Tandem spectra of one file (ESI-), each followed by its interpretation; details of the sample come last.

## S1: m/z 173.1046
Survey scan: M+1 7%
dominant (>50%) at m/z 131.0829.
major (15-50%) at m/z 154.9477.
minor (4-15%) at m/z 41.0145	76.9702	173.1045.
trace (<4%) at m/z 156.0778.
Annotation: [M-H]- of C6H14N4O2, probably Arginine, NC(N)=NCCCC(N)C(=O)O. Class: Carboxylic acids and derivatives. Retention time: 860 s. CE 77.
Candidates for C6H14N4O2 [M-H]-, with the chance of each: 0.79 Arginine, NC(N)=NCCCC(N)C(=O)O; 0.21 not listed

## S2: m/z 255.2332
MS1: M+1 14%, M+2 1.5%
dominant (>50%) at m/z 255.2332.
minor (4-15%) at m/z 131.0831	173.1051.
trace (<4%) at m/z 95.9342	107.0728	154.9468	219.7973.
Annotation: Tentative composition C16H31O2-. Retention time: 860 s. CE 77.

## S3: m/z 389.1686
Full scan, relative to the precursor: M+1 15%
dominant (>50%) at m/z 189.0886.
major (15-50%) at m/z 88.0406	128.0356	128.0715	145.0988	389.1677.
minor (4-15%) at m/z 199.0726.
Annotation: Peaks explained: 199.0726 C8H11N2O4-, 189.0886 C7H13N2O4-, 145.0988 C6H13N2O2-, 128.0715 C6H10NO2-, 128.0356 C5H6NO3-, 88.0406 C3H6NO2-. Likely alanyl-gamma-glutamyl-meso-diaminopimelic acid, CC(N)C(=O)NC(CCC(=O)NC(CCCC(N)C(=O)O)C(=O)O)C(=O)O or a close isomer (C15H26N4O8, [M-H]-). Retention time: 860 s. CE 77.
Candidates for C15H26N4O8 [M-H]-, with the chance of each: 0.75 alanyl-gamma-glutamyl-meso-diaminopimelic acid, CC(N)C(=O)NC(CCC(=O)NC(CCCC(N)C(=O)O)C(=O)O)C(=O)O; 0.05 CC(N)C(=O)NC(CCC(=O)O)C(=O)NC(CCCC(N)C(=O)O)C(=O)O; 0.20 not listed

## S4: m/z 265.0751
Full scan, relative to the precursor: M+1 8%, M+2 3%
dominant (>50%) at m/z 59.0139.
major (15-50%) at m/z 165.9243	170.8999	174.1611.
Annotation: Composition C10H17O6S-; not identified further. A better scan would help confirm this. Retention time: 860 s. CE 77.

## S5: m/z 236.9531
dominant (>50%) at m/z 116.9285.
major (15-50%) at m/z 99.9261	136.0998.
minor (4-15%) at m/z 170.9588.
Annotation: Reads as inorganic or metal-containing ion. A better scan would help confirm this. Retention time: 860 s. CE 77.

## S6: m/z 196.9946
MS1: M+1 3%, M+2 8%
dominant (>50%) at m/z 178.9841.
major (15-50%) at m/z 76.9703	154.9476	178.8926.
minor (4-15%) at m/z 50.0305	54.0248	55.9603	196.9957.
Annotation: Reads as inorganic or metal-containing ion. Retention time: 861 s. CE 77.

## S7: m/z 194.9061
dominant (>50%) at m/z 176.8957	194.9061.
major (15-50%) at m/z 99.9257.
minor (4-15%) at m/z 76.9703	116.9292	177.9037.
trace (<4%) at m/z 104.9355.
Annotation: Reads as inorganic or metal-containing ion. Retention time: 861 s. CE 77.

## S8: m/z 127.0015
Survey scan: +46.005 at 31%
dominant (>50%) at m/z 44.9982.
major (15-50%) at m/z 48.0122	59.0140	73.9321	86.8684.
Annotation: Likely salt cluster ion: C3H4O4Na-. A better scan would help confirm this. Retention time: 862 s. CE 77.

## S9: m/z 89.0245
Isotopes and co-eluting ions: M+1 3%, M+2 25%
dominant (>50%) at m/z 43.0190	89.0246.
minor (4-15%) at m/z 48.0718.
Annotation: Precursor loses CH2O2 to 43.0190. Composition C3H5O3-; not identified further. A better scan would help confirm this. Retention time: 862 s. CE 77.

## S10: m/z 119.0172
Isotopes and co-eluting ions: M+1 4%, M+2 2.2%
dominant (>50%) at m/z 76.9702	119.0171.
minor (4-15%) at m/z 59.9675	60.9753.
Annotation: Precursor loses C3H6 to 76.9702. Main product ions: 76.9702 CHO2S-, 60.9753 CHOS-. Tentative composition C4H7O2S-. Class: Sulfonyls. Retention time: 862 s. CE 77.

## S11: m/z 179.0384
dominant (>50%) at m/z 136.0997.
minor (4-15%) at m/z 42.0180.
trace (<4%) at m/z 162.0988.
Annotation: Tentative composition C6H11O4S-. This ion alone may not settle the call. Much of the strong signal is not assigned to this ion. The spectrum may be mixed. Retention time: 862 s. CE 77.

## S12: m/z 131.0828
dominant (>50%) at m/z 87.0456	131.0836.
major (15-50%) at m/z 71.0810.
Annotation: Ion C5H11N2O2-, likely [M-H]- of C5H12N2O2; structure open. A better scan would help confirm this. Retention time: 862 s. CE 77.

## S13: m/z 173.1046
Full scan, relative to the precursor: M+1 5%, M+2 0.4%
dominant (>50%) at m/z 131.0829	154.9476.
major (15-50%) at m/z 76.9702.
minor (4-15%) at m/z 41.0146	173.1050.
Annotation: [M-H]- of C6H14N4O2, probably Arginine, NC(N)=NCCCC(N)C(=O)O. Class: Carboxylic acids and derivatives. Retention time: 863 s. CE 77.
Candidates for C6H14N4O2 [M-H]-, with the chance of each: 0.79 Arginine, NC(N)=NCCCC(N)C(=O)O; 0.21 not listed

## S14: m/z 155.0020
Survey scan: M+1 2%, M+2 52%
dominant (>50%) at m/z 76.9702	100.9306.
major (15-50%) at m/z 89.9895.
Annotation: Tentative composition C3H7O5S-. Retention time: 863 s. CE 77.

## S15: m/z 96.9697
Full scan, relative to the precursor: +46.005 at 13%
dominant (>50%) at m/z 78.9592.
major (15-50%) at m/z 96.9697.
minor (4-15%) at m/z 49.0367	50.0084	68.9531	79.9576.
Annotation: Precursor loses H2O to 78.9592. Tentative composition CH2ClO3-. A better scan would help confirm this. Retention time: 863 s. CE 77.
Candidates for CH3ClO3 [M-H]-, with the chance of each: 0.22 chloromethanetriol, OC(O)(O)Cl; 0.78 not listed

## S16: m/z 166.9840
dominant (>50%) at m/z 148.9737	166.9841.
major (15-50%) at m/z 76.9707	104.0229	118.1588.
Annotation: Precursor loses H2O to 148.9737. Composition C4H7O3S2-; not identified further. A better scan would help confirm this. Retention time: 863 s. CE 77.
Candidates for C4H8O3S2 [M-H]-, with the chance of each: 0.06 2,3-bis(sulfanyl)oxolane-2,4-diol, OC1COC(O)(S)C1S; 0.06 CSS(=O)(=O)C=CCO (in silico); 0.88 not listed

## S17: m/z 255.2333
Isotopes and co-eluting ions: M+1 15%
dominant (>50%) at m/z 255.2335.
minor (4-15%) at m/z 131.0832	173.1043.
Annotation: Tentative composition C16H31O2-. Retention time: 863 s. CE 77.

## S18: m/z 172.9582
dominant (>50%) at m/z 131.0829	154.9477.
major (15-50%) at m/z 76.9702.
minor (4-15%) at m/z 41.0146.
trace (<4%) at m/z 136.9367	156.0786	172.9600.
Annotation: Precursor loses H2O to 154.9477. Composition C2H5O5S2-; not identified further. A better scan would help confirm this. Much of the strong signal is not assigned to this ion. The spectrum may be mixed. Retention time: 863 s. CE 77.

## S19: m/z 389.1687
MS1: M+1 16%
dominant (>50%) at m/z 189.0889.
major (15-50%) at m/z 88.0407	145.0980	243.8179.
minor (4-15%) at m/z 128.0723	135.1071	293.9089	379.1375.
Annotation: Likely alanyl-gamma-glutamyl-meso-diaminopimelic acid, CC(N)C(=O)NC(CCC(=O)NC(CCCC(N)C(=O)O)C(=O)O)C(=O)O or a close isomer (C15H26N4O8, [M-H]-). A better scan would help confirm this. Retention time: 863 s. CE 77.
Candidates for C15H26N4O8 [M-H]-, with the chance of each: 0.70 alanyl-gamma-glutamyl-meso-diaminopimelic acid, CC(N)C(=O)NC(CCC(=O)NC(CCCC(N)C(=O)O)C(=O)O)C(=O)O; 0.05 CC(N)C(=O)NC(CCC(=O)O)C(=O)NC(CCCC(N)C(=O)O)C(=O)O; 0.25 not listed

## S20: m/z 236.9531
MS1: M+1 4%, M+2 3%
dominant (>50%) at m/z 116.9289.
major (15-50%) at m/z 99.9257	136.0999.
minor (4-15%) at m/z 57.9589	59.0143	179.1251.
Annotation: Reads as inorganic or metal-containing ion. A better scan would help confirm this. Retention time: 864 s. CE 77.

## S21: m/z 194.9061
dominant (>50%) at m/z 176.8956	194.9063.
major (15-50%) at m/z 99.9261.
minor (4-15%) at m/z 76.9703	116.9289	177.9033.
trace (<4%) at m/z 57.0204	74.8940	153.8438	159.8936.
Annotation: Reads as inorganic or metal-containing ion. Retention time: 865 s. CE 77.

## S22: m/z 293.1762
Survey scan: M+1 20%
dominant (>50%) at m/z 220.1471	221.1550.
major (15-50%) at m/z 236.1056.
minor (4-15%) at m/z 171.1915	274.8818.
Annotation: Ranked ion formulas (unconfirmed): C17H25O4- 0.84. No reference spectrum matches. Retention time: 865 s. CE 77.

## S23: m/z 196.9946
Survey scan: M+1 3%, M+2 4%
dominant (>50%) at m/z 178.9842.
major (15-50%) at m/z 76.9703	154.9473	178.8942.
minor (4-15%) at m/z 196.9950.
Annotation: Reads as inorganic or metal-containing ion. Retention time: 865 s. CE 77.

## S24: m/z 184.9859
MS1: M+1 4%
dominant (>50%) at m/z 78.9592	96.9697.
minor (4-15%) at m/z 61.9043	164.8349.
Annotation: Main product ions: 96.9697 H2O4P-, 78.9592 O3P-. Tentatively 3-phosphoglyceric acid, O=C(O)C(O)COP(=O)(O)O or a related isomer (C3H7O7P, [M-H]-). Retention time: 865 s. CE 77.
Candidates for C3H7O7P [M-H]-, with the chance of each: 0.41 3-phosphoglyceric acid, O=C(O)C(O)COP(=O)(O)O; 0.27 2-phosphoglyceric acid, O=C(O)C(CO)OP(=O)(O)O; 0.32 not listed

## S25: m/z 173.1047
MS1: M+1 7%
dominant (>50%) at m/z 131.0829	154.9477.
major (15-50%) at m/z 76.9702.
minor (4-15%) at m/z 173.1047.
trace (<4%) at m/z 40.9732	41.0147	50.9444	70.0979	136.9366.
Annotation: [M-H]- of C6H14N4O2, probably Arginine, NC(N)=NCCCC(N)C(=O)O. Much of the strong signal is not assigned to this ion. Retention time: 866 s. CE 77.

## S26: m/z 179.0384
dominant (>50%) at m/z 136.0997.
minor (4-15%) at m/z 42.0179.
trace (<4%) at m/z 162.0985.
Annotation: Tentative composition C6H11O4S-. This ion alone may not settle the call. Much of the strong signal is not assigned to this ion. The spectrum may be mixed. Retention time: 866 s. CE 77.

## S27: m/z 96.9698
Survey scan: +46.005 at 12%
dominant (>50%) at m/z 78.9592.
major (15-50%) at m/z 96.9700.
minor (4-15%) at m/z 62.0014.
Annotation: Precursor loses H2O to 78.9592. Tentative composition CH2ClO3-. A better scan would help confirm this. Retention time: 867 s. CE 77.
Candidates for CH3ClO3 [M-H]-, with the chance of each: 0.21 chloromethanetriol, OC(O)(O)Cl; 0.79 not listed

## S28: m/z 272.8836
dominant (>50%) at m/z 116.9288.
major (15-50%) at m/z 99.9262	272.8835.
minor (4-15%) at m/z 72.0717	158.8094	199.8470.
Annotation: Reads as inorganic or metal-containing ion. Retention time: 867 s. CE 77.

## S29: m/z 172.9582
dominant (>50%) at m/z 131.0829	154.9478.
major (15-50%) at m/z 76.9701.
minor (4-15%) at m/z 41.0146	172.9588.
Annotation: Precursor loses H2O to 154.9478. Composition C2H5O5S2-; not identified further. A better scan would help confirm this. The spectrum may be mixed. Retention time: 867 s. CE 77.

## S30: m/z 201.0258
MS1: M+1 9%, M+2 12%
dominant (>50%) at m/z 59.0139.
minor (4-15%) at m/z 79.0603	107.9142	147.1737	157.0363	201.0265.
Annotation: Ranked ion formulas (unconfirmed): C5H13O4S2- 0.10. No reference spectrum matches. Retention time: 867 s. CE 77.

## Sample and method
Sample origin: Escherichia coli
Acquired on: Thermo Orbitrap Exploris 240
Preparation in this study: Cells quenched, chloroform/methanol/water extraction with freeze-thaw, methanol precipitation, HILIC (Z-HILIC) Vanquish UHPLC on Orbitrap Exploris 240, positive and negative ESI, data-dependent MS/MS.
Sample metadata: material: bacterial cell pellet; strain: clinical isolate; time: 4 h; dose: 4x MIC
Title: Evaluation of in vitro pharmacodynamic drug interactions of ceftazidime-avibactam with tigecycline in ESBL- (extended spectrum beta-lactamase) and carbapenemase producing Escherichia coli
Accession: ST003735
